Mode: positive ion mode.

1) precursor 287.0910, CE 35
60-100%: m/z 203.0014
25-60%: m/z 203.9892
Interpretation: Best ion formula, uncertain: C16H15O5+. This scan alone may not settle the call. Some main peaks are unassigned, so the spectrum may be mixed. Retention time: 75.5 min.

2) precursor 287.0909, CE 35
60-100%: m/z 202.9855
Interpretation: Best ion formula, uncertain: C16H15O5+. This scan alone may not settle the call. Some main peaks are unassigned, so the spectrum may be mixed. Retention time: 75.5 min.

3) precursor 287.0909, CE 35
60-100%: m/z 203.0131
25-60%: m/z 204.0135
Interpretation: Best ion formula, uncertain: C16H15O5+. Class: Coumarins and derivatives. This scan alone may not settle the call. Retention time: 75.5 min.
Structure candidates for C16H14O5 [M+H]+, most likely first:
- Oxypeucedanin, CC1(C)OC1COc1c2ccoc2cc2oc(=O)ccc12 0.21
- Pabulenol, C=C(C)C(O)COc1c2ccoc2cc2oc(=O)ccc12 0.04
- not listed 0.75

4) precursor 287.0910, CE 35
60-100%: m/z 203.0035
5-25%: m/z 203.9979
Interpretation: Best ion formula, uncertain: C16H15O5+. This scan alone may not settle the call. Some main peaks are unassigned, so the spectrum may be mixed. Retention time: 75.6 min.

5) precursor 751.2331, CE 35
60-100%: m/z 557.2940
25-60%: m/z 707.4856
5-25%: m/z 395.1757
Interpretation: Formula candidates: C33H45NaO16P+ 0.09. Retention time: 75.7 min.

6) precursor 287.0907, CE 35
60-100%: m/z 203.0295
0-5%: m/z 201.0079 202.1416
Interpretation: Best ion formula, uncertain: C16H15O5+. This scan alone may not settle the call. Some main peaks are unassigned, so the spectrum may be mixed. Retention time: 76.3 min.

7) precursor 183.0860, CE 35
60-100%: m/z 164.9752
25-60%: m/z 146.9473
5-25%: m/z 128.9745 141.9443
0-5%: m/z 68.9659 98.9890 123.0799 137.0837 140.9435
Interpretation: Best ion formula, uncertain: C6H15O6+. Some main peaks are unassigned, so the spectrum may be mixed. Retention time: 76.3 min.

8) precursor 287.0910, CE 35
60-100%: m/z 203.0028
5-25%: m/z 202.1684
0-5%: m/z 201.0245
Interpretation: Best ion formula, uncertain: C16H15O5+. This scan alone may not settle the call. Some main peaks are unassigned, so the spectrum may be mixed. Retention time: 76.4 min.

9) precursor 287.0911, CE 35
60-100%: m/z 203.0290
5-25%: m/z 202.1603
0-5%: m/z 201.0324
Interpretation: Best ion formula, uncertain: C16H15O5+. This scan alone may not settle the call. Some main peaks are unassigned, so the spectrum may be mixed. Retention time: 76.4 min.

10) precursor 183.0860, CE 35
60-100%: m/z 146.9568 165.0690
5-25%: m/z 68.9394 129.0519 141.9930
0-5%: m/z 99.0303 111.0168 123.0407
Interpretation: Best ion formula, uncertain: C6H15O6+. This scan alone may not settle the call. Some main peaks are unassigned, so the spectrum may be mixed. Retention time: 76.9 min.

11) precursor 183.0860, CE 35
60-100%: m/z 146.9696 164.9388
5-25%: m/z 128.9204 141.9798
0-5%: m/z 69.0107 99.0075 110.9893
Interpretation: Best ion formula, uncertain: C6H15O6+. This scan alone may not settle the call. Some main peaks are unassigned, so the spectrum may be mixed. Retention time: 76.9 min.

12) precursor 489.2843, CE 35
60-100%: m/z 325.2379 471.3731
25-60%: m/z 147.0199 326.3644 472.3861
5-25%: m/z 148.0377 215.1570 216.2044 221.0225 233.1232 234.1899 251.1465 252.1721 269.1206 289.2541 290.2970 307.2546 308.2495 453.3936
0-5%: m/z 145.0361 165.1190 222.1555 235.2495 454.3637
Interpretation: Best ion formula, uncertain: C28H41O7+. Some main peaks are unassigned, so the spectrum may be mixed. Retention time: 77.0 min.

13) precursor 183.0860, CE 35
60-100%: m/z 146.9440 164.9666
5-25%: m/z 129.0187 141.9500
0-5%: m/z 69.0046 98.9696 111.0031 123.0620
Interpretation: Best ion formula, uncertain: C6H15O6+. This scan alone may not settle the call. Some main peaks are unassigned, so the spectrum may be mixed. Retention time: 78.1 min.

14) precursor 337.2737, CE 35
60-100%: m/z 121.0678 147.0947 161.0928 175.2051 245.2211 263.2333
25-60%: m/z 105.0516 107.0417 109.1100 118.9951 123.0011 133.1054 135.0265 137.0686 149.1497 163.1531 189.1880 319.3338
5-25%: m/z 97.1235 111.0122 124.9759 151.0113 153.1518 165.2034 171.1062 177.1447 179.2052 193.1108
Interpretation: Best ion formula, uncertain: C21H37O3+. Some main peaks are unassigned, so the spectrum may be mixed. Retention time: 78.1 min.

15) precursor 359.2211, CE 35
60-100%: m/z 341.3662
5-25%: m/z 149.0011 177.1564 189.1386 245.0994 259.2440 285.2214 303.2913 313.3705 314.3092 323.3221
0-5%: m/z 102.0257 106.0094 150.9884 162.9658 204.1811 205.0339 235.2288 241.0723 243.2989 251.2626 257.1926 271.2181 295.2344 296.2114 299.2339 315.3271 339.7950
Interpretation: Best ion formula, uncertain: C22H31O4+. This scan alone may not settle the call. Some main peaks are unassigned, so the spectrum may be mixed. Retention time: 78.2 min.

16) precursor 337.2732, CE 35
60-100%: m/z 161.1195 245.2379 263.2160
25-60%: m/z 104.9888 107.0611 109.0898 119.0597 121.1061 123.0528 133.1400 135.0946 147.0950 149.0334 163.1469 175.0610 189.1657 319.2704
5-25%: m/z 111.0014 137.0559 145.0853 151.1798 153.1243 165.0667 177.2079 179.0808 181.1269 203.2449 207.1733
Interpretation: Best ion formula, uncertain: C21H37O3+. This scan alone may not settle the call. Some main peaks are unassigned, so the spectrum may be mixed. Retention time: 78.2 min.

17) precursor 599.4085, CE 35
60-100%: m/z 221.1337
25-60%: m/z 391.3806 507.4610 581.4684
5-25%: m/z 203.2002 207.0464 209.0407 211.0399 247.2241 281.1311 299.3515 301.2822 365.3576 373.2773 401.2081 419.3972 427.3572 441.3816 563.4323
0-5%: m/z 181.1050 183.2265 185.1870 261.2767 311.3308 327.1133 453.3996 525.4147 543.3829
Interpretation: Best ion formula, uncertain: C40H55O4+. Retention time: 78.3 min.

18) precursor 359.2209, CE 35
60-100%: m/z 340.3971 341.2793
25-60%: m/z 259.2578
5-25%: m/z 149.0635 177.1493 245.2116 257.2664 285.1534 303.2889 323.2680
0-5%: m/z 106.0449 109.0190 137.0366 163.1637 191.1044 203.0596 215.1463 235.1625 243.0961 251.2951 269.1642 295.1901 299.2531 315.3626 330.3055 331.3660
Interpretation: Best ion formula, uncertain: C22H31O4+. This scan alone may not settle the call. Some main peaks are unassigned, so the spectrum may be mixed. Retention time: 78.3 min.

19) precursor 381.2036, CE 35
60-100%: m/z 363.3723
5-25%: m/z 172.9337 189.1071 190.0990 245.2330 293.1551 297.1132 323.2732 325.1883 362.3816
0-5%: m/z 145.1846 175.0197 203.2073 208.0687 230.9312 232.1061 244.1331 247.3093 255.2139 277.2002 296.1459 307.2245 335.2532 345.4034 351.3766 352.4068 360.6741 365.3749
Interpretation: Best ion formula, uncertain: C22H30NaO4+. This ion alone may not settle the call. Some main peaks are unassigned, so the spectrum may be mixed. Retention time: 78.4 min.

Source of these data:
Listed for the study as a whole: Petroselinum crispum, blank sample
MS platform: LTQ-FT (Thermo Fisher Scientific)
Run details: cultivar: Paramount; treatment: cultivation shelf grown, 15N labeled; tissue: shoot; organism: Petroselinum crispum
Data set: LC-MS analysis of parsley
Accession: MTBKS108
